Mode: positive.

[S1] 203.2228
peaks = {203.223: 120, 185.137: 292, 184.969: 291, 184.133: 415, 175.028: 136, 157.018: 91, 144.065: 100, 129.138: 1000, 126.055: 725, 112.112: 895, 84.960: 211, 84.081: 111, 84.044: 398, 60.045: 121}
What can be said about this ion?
Tentatively Spermine, NCCCNCCCCNCCCN or a related isomer (C10H26N4, [M+H]+). Much of the strong signal is not assigned to this ion. Eluted at 0.2 min.

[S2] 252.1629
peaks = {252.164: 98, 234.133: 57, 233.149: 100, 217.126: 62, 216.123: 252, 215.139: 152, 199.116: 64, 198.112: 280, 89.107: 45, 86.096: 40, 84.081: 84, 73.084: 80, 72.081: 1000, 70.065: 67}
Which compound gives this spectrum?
Likely formula C10H22N2O5 ([M+H]+, ion C10H23N2O5+). The selected precursor is its M+1 isotope peak. (p = 0.80). Eluted at 0.3 min.

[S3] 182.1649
peaks = {182.165: (372, "C10H20N3+ precursor"), 165.054: 314, 155.056: 110, 154.035: 120, 147.044: 170, 137.107: (112, "C8H13N2+ (loss of C2H7N)"), 136.076: 900, 123.091: (104, "C7H11N2+ (loss of C3H9N)"), 123.044: 363, 119.049: 215, 111.092: (1000, "C6H11N2+ (loss of C4H9N)"), 97.076: (583, "C5H9N2+ (loss of C5H11N)"), 86.096: (693, "C5H12N+ (loss of C5H8N2)"), 72.081: (841, "C4H10N+")}
Identity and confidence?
Likely formula C10H19N3 ([M+H]+, ion C10H20N3+). (p = 0.88). Eluted at 0.4 min.

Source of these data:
Sample origin: Homo sapiens
MS platform: Q Exactive
Study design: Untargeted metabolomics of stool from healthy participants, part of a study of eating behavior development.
Method: C18 RP-UHPLC, Q Exactive, positive mode
Material: stool
Extract: ethanol-water (9:1)
Clinical group: healthy
Study: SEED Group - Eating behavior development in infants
Tags: Metabolomics
